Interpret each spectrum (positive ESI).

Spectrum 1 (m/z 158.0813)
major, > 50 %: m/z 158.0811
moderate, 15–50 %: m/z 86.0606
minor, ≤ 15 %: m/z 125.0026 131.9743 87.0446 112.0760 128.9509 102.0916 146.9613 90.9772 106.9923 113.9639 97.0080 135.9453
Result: Ion formula C7H12NO3+; adduct and structure open. May be an in-source fragment. tR 2.9 min.

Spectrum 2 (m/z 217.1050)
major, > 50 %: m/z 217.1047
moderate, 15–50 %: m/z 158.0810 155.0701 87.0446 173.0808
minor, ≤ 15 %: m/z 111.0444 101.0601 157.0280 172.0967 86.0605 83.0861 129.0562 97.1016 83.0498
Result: By mass alone: 173.0808 C8H13O4+, 172.0967 C8H14NO3+, 158.0810 C7H12NO3+, 155.0701 C8H11O3+, 86.0605 C4H8NO+. tR 2.9 min.

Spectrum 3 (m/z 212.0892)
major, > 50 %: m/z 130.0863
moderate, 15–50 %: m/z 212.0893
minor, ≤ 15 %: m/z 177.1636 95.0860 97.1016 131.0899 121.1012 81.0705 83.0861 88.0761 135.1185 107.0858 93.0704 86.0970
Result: Likely formula C8H15NO4 ([M+Na]+, ion C8H15NNaO4+). Likely class: Carboxylic acids and derivatives. tR 2.8 min.
Candidates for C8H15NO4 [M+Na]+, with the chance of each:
  0.15 CC(=O)OCCN(CCO)C(C)=O (in silico)
  0.85 not listed
Fragment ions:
  81.0705 = C6H9+
  83.0861 = C6H11+
  86.0970 = C5H12N+
  88.0761 = C4H10NO+
  93.0704 = C7H9+
  95.0860 = C7H11+
  97.1016 = C7H13+
  107.0858 = C8H11+
  130.0863 = C6H12NO2+
  212.0893 = C8H15NNaO4+ (precursor)

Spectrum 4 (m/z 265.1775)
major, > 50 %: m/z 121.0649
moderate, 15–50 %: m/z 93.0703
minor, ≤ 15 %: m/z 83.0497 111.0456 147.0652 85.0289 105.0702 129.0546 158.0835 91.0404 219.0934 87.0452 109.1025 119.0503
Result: By mass alone: 147.0652 C6H11O4+, 129.0546 C6H9O3+, 85.0289 C4H5O2+, 83.0497 C5H7O+. tR 2.8 min.

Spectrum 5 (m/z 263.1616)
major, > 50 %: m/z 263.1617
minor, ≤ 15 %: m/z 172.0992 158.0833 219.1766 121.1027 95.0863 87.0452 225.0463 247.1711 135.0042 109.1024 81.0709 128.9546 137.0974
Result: Tentative composition C14H24NaO3+. The call may need more than this one scan. tR 2.9 min.

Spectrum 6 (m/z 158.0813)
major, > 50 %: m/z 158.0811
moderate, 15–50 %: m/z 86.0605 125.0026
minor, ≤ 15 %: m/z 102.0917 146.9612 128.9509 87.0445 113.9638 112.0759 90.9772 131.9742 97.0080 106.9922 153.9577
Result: Ion formula C7H12NO3+; adduct and structure open. May be an in-source fragment. tR 2.8 min.

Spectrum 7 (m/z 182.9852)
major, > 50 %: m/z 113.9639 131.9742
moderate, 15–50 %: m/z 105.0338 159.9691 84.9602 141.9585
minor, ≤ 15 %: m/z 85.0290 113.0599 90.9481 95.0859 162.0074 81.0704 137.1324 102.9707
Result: Likely inorganic or metal-containing ion. tR 2.9 min.

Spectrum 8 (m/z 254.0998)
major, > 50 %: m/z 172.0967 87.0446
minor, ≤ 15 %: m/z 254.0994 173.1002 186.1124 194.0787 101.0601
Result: [M+Na]+ of C10H17NO5; best candidate, uncertain: 2-[acetyl(2-acetyloxyethyl)amino]ethyl acetate, CC(=O)OCCN(CCOC(C)=O)C(C)=O. Likely class: Carboxylic acids and derivatives. tR 2.8 min.
Candidates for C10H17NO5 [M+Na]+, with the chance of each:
  0.64 2-[acetyl(2-acetyloxyethyl)amino]ethyl acetate, CC(=O)OCCN(CCOC(C)=O)C(C)=O
  0.36 not listed
Fragment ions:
  87.0446 = C4H7O2+
  101.0601 = C5H9O2+
  172.0967 = C8H14NO3+
  186.1124 = C9H16NO3+
  194.0787 = C8H13NNaO3+
  254.0994 = C10H17NNaO5+ (precursor)

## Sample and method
MS platform: Q-Exactive
Preparation in this study: Methanol extracts of Rothia isolates analysed by non-targeted LC-MS/MS on a Q-Exactive.
Extract: methanol
Run type: medium control
Study: Rothia Isolates
Tags: Metabolic profile, Rothia, Valinomycin, non-targeted LC-MS/MS
MassIVE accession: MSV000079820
